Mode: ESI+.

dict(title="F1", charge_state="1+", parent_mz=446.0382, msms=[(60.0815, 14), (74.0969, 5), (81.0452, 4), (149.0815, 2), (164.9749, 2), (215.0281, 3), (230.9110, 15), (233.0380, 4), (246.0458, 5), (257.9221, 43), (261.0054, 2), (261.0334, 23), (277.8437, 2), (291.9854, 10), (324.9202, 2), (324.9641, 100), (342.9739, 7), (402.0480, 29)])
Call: By mass alone: 74.0969 C4H12N+, 60.0815 C3H10N+. Retention time: 59 s.

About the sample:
Source given for the study: environmental samples
Instrument: Q Exactive HF
Preparation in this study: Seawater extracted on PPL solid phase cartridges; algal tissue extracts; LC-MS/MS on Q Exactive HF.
Run details: material: algal tissue extract; setting: kelp forest site 1
Title: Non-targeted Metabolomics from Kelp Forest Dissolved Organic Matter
